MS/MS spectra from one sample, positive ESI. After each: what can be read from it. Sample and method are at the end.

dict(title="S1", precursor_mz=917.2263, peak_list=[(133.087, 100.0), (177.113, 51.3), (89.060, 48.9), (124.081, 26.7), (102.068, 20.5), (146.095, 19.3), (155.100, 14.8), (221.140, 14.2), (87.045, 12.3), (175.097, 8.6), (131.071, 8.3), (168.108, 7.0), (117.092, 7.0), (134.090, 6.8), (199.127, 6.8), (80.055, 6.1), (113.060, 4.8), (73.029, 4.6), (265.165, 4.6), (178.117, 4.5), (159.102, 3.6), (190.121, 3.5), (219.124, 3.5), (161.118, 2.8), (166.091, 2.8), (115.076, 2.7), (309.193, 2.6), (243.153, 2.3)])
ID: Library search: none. Formula: undetermined. By mass alone: 117.092 C6H13O2+, 89.060 C4H9O2+, 87.045 C4H7O2+. Commonly read as 89.060 (polyethylene glycol unit), though other structures fit. RT = 318 s

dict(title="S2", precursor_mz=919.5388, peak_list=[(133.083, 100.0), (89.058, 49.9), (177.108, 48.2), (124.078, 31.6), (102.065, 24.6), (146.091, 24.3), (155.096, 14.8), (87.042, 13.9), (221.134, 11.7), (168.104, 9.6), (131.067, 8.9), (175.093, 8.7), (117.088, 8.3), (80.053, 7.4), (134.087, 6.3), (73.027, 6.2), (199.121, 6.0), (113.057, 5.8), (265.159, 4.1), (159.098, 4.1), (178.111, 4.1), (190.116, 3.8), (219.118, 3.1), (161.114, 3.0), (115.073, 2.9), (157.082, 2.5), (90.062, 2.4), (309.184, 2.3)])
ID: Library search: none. Formula: undetermined. By mass alone: 89.058 C4H9O2+, 87.042 C4H7O2+, 73.027 C3H5O2+. Commonly read as 89.058 (polyethylene glycol unit), though other structures fit. RT = 330 s

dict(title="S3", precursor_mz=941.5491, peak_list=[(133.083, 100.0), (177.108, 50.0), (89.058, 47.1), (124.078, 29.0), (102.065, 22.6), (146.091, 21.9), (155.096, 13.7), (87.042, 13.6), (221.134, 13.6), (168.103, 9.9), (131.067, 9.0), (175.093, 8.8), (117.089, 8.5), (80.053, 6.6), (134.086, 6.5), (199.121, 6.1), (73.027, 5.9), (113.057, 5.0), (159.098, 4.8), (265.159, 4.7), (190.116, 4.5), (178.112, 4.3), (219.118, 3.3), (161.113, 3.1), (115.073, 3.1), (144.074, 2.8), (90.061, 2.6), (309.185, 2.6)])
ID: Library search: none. Formula: undetermined. By mass alone: 89.058 C4H9O2+, 87.042 C4H7O2+, 73.027 C3H5O2+. Commonly read as 89.058 (polyethylene glycol unit), though other structures fit. RT = 331 s

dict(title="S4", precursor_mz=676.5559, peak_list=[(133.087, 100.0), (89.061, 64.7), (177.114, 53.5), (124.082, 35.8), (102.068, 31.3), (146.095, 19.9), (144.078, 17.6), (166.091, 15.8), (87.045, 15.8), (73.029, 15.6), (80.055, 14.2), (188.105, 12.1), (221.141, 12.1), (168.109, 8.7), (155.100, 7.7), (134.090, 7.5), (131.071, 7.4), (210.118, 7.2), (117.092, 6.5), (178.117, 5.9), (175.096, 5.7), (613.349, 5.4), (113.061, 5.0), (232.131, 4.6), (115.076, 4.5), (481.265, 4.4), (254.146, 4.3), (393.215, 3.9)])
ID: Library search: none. Formula: undetermined. By mass alone: 117.092 C6H13O2+, 113.061 C6H9O2+, 89.061 C4H9O2+, 87.045 C4H7O2+, 73.029 C3H5O2+. Commonly read as 89.061 (polyethylene glycol unit), though other structures fit. RT = 340 s

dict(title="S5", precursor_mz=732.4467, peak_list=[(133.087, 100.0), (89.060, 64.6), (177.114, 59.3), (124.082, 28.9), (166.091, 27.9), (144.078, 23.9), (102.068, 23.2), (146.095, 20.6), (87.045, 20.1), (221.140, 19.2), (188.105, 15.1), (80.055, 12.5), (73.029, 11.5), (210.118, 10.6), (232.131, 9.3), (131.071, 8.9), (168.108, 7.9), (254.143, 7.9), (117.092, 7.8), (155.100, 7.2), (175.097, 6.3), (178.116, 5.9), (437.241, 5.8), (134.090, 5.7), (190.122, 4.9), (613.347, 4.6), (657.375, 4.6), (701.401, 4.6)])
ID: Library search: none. Formula: undetermined. By mass alone: 117.092 C6H13O2+, 89.060 C4H9O2+, 87.045 C4H7O2+, 73.029 C3H5O2+. Commonly read as 89.060 (polyethylene glycol unit), though other structures fit. RT = 341 s

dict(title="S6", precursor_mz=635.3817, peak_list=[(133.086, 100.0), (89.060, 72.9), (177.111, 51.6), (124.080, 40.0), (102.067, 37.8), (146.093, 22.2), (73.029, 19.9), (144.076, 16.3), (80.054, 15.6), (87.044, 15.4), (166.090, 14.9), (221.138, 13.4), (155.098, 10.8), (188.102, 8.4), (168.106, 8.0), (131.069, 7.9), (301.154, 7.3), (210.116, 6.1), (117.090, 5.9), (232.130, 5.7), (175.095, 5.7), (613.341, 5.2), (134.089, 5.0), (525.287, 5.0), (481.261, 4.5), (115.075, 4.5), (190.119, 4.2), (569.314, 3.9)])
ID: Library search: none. Formula: undetermined. By mass alone: 89.060 C4H9O2+, 87.044 C4H7O2+, 73.029 C3H5O2+. Commonly read as 89.060 (polyethylene glycol unit), though other structures fit. RT = 341 s

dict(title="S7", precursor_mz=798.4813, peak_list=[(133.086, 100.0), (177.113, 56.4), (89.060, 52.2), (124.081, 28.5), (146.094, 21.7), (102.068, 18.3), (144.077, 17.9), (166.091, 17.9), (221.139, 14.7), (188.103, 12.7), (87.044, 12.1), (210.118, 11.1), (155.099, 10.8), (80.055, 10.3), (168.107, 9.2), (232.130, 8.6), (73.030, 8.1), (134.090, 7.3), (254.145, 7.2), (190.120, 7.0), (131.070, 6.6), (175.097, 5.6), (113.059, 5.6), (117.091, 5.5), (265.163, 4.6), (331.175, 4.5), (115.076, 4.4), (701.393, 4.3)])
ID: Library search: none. Formula: undetermined. By mass alone: 89.060 C4H9O2+, 87.044 C4H7O2+, 73.030 C3H5O2+. Commonly read as 89.060 (polyethylene glycol unit), though other structures fit. RT = 344 s

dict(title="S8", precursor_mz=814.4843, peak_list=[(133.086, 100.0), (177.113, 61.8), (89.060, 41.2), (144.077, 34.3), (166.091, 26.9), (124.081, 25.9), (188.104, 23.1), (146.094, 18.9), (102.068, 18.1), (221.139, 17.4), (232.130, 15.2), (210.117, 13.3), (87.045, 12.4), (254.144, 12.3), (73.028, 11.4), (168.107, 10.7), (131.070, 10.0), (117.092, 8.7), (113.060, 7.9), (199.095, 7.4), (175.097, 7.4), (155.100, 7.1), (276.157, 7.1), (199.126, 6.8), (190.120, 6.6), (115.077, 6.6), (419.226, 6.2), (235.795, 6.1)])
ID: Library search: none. Formula: undetermined. By mass alone: 89.060 C4H9O2+, 87.045 C4H7O2+, 73.028 C3H5O2+. Commonly read as 89.060 (polyethylene glycol unit), though other structures fit. RT = 344 s

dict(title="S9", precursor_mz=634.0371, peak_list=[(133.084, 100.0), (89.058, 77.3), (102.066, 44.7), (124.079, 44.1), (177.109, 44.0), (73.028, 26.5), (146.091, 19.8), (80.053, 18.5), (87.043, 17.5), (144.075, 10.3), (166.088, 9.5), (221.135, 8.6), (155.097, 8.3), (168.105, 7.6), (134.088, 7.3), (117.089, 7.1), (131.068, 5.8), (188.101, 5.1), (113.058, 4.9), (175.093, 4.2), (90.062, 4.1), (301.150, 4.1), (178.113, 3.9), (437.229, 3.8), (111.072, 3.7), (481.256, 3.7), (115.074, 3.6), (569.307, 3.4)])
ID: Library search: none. Formula: undetermined. By mass alone: 144.075 C5H10N3O2+, 89.058 C4H9O2+, 87.043 C4H7O2+, 73.028 C3H5O2+. Commonly read as 89.058 (polyethylene glycol unit), though other structures fit. RT = 345 s

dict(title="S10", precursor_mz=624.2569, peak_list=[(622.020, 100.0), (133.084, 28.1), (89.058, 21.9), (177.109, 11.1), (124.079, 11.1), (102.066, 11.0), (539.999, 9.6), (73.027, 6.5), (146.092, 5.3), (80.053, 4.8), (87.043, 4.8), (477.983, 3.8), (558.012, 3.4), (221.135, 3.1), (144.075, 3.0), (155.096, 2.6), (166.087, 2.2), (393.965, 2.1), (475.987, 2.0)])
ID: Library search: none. Formula: undetermined. By mass alone: 89.058 C4H9O2+, 73.027 C3H5O2+. Commonly read as 89.058 (polyethylene glycol unit), though other structures fit. RT = 345 s

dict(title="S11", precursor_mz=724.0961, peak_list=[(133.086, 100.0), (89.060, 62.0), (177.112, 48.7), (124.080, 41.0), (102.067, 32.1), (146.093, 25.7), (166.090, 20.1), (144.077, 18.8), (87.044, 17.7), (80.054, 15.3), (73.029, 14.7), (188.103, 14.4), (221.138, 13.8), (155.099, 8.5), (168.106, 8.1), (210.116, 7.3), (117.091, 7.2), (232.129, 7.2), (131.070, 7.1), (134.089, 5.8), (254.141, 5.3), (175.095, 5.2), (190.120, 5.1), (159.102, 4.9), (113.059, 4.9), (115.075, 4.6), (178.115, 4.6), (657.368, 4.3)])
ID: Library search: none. Formula: undetermined. By mass alone: 89.060 C4H9O2+, 87.044 C4H7O2+, 73.029 C3H5O2+. Commonly read as 89.060 (polyethylene glycol unit), though other structures fit. RT = 350 s

dict(title="S12", precursor_mz=597.3595, peak_list=[(180.100, 100.0, "C10H14NO2+"), (181.104, 12.4), (133.085, 10.3), (89.059, 9.3), (303.168, 8.7), (124.078, 4.9), (102.067, 4.9, "C3H8N3O+"), (177.110, 4.8), (305.183, 4.1), (73.028, 3.9), (304.171, 3.3), (146.092, 2.7), (87.044, 2.6), (126.090, 2.5), (80.054, 2.4), (470.261, 2.0)])
ID: Tentatively Stercobilinogen, CCC1C(=O)NC(Cc2[nH]c(Cc3[nH]c(CC4NC(=O)C(C)C4CC)c(C)c3CCC(=O)O)c(CCC(=O)O)c2C)C1C (C33H48N4O6, [M+H]+). Likely class: Tetrapyrroles and derivatives. Confidence 0.66. RT = 353 s.
Structure candidates for C33H48N4O6 [M+H]+, most likely first: 66% Stercobilinogen, CCC1C(=O)NC(Cc2[nH]c(Cc3[nH]c(CC4NC(=O)C(C)C4CC)c(C)c3CCC(=O)O)c(CCC(=O)O)c2C)C1C; 34% not listed

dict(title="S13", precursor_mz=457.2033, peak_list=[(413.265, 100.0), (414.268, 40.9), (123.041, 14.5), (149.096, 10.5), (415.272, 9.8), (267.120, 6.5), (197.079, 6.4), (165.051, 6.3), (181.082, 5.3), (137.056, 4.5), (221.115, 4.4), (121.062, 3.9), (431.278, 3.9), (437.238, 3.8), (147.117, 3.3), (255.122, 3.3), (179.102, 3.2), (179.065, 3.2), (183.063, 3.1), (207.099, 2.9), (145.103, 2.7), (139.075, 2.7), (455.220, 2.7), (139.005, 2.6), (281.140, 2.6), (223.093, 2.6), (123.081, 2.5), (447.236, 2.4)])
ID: Tentative composition C20H34NaO10+. This spectrum alone may not be enough to confirm it. Some main peaks are unassigned, so the spectrum may be mixed. RT = 367 s

dict(title="S14", precursor_mz=436.2791, peak_list=[(264.268, 100.0, "C18H34N+"), (299.257, 60.1, "C18H35O3+"), (282.280, 34.0, "C18H36NO+"), (95.085, 27.4, "C7H11+"), (149.095, 23.0, "C10H13O+"), (109.099, 22.8, "C8H13+"), (97.064, 18.6, "C6H9O+"), (155.009, 16.5, "C3H8O5P+"), (123.081, 15.7, "C8H11O+"), (98.983, 15.0, "H4O4P+"), (362.245, 14.4, "C18H37NO4P+"), (193.086, 13.5, "C11H13O3+"), (123.041, 13.3), (199.150, 12.9), (169.089, 12.4), (81.070, 12.4, "C6H9+"), (121.099, 12.0), (111.079, 11.8, "C7H11O+"), (418.267, 11.3, "C21H41NO5P+"), (309.260, 11.1), (383.332, 11.1), (268.266, 10.9), (150.099, 10.6), (251.124, 10.6), (119.083, 10.3, "C9H11+"), (223.095, 10.2), (195.096, 10.2), (265.271, 10.1)])
ID: Tentative composition C21H43NO6P+. Confidence 0.52. RT = 403 s

dict(title="S15", precursor_mz=394.2601, peak_list=[(126.021, 100.0, "C2H8NO3S+"), (209.077, 17.1), (123.079, 10.9, "C8H11O+"), (210.084, 8.6), (376.253, 8.6, "C19H38NO4S+"), (135.115, 7.9, "C10H15+"), (149.131, 7.8, "C11H17+"), (237.107, 7.7), (137.134, 7.5), (97.061, 7.2), (111.043, 7.1, "C6H7O2+"), (95.086, 7.0, "C7H11+"), (207.095, 6.9), (109.062, 5.5), (81.070, 5.4, "C6H9+"), (121.101, 5.3, "C9H13+"), (163.073, 5.2, "C10H11O2+"), (223.096, 5.2), (193.083, 5.1, "C11H13O3+"), (335.186, 5.0, "C16H31O5S+"), (137.057, 5.0), (97.102, 4.7, "C7H13+"), (139.075, 4.2, "C8H11O2+"), (305.131, 4.1), (391.248, 4.0), (139.006, 3.9), (195.099, 3.9), (101.060, 3.8)])
ID: C19H40NO5S+; most likely C19H39NO5S as [M+H]+. No structure assigned. Confidence 0.76. RT = 411 s.
Structure candidates for C19H39NO5S [M+H]+, most likely first: 16% CCCCCCCCCCCCCCC(O)CC(=O)NCCS(=O)(=O)O (in silico); 84% not listed

dict(title="S16", precursor_mz=476.2734, peak_list=[(433.230, 100.0, "C19H39NaO7P+"), (313.273, 35.0, "C19H37O3+"), (434.234, 17.8), (165.090, 16.7, "C10H13O2+"), (314.275, 12.3), (123.041, 11.5, "C5H8NaO2+"), (415.222, 9.3, "C19H37NaO6P+"), (137.058, 8.3), (120.965, 8.1), (353.262, 6.5, "C19H38NaO4+"), (113.058, 6.3), (97.064, 6.3, "C6H9O+"), (195.003, 5.7), (329.161, 5.6), (255.120, 5.5), (123.078, 5.0), (165.050, 4.8), (123.118, 4.7, "C9H15+"), (476.275, 4.7, "C21H44NNaO7P+ (precursor)"), (235.131, 4.6), (197.074, 4.5), (209.080, 4.5, "C11H13O4+"), (149.094, 4.1), (193.087, 4.1, "C11H13O3+"), (111.079, 4.1, "C7H11O+"), (249.106, 3.9), (99.043, 3.9), (93.070, 3.8)])
ID: Probably LPE 16:0, C21H44NO7P, as [M+Na]+. Confidence 0.86. RT = 416 s

dict(title="S17", precursor_mz=907.5732, peak_list=[(454.289, 100.0), (313.273, 95.1), (436.281, 25.8), (195.100, 23.7, "C11H15O3+"), (314.277, 22.2), (137.059, 21.5, "C8H9O2+"), (209.079, 20.0, "C11H13O4+"), (267.115, 18.9), (197.079, 17.8, "C10H13O4+"), (165.049, 17.6, "C4H9N2O5+"), (369.184, 16.8), (181.082, 15.2, "C5H13N2O5+"), (905.459, 14.5), (498.251, 14.4), (433.237, 13.8), (473.224, 13.6), (269.134, 12.9), (255.117, 12.8), (123.078, 12.2, "C8H11O+"), (271.116, 12.0, "C13H19O6+"), (459.222, 11.8), (393.236, 11.7), (253.106, 11.5), (327.140, 11.5), (239.127, 11.2, "C13H19O4+"), (533.255, 11.2), (395.197, 11.1), (455.226, 11.1)])
ID: Tentatively the lipid LPE 16:0 (C21H44NO7P, [2M+H]+). This ion alone may not settle the call. Confidence 0.52. RT = 417 s

dict(title="S18", precursor_mz=464.2822, peak_list=[(165.090, 100.0, "C10H13O2+"), (126.021, 84.7, "C2H8NO3S+"), (292.300, 83.3, "C20H38N+"), (310.307, 35.2), (149.095, 33.7, "C10H13O+"), (135.114, 33.3), (121.099, 27.7), (133.100, 26.6, "C10H13+"), (321.257, 26.5), (159.116, 26.0, "C12H15+"), (203.106, 26.0, "C13H15O2+"), (81.070, 25.2, "C6H9+"), (177.126, 25.1, "C12H17O+"), (137.095, 25.0, "C9H13O+"), (161.131, 24.3, "C12H17+"), (123.079, 23.1, "C8H11O+"), (339.268, 23.0), (201.164, 21.8), (175.148, 19.3, "C13H19+"), (208.062, 18.8, "C7H14NO4S+"), (97.064, 18.3, "C6H9O+"), (185.131, 17.5, "C14H17+"), (241.195, 17.1, "C18H25+"), (151.073, 17.0, "C9H11O2+"), (166.094, 16.7), (105.070, 16.4, "C8H9+"), (293.300, 16.2), (95.084, 15.8, "C7H11+")])
ID: Tentative composition C26H42NO4S+. Likely class: Steroids and steroid derivatives. Confidence 0.67. RT = 436 s.
Structure candidates for C26H43NO5S [M+H-H2O]+, most likely first: 13% CC(CCC(=O)NCCS(=O)(=O)O)C1CCC2C3CC=C4CC(O)CCC4(C)C3CCC12C; 87% not listed

dict(title="S19", precursor_mz=450.3550, peak_list=[(450.356, 100.0, "C27H48NO4+ (precursor)"), (85.029, 26.7, "C4H5O2+"), (109.100, 26.0, "C8H13+"), (123.082, 21.2), (144.100, 15.4, "C7H14NO2+"), (97.062, 15.0), (81.069, 14.4, "C6H9+"), (121.099, 13.8, "C9H13+"), (193.082, 12.7), (448.306, 11.9), (223.093, 11.0), (83.085, 10.7, "C6H11+"), (95.085, 9.8, "C7H11+"), (137.133, 9.3, "C10H17+"), (448.268, 9.2), (137.097, 9.0, "C9H13O+"), (153.054, 8.8, "C8H9O3+"), (123.117, 8.6, "C9H15+"), (165.095, 8.6), (267.122, 8.6), (447.303, 8.6), (147.118, 7.8, "C11H15+"), (207.100, 7.7, "C12H15O3+"), (448.370, 7.2), (109.064, 7.1, "C7H9O+"), (221.116, 7.1, "C13H17O3+"), (161.128, 7.0), (101.060, 6.7, "C5H9O2+")])
ID: Tentative composition C27H48NO4+. Confidence 0.56. RT = 438 s

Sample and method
Species: Homo sapiens
Mass spectrometer: maXis
Preparation in this study: Dry fecal swabs extracted with 90% ethanol, resuspended in 50% methanol; internal standards sulfonamides; C18 reverse-phase UHPLC, Bruker maXis Impact HD, positive ESI.
This injection: method: C18 RP-UHPLC, positive ESI, Bruker maXis Impact HD; material: feces (swab extract); extract: 90% ethanol, resuspended in 50% methanol
Project: feeding study
Accession: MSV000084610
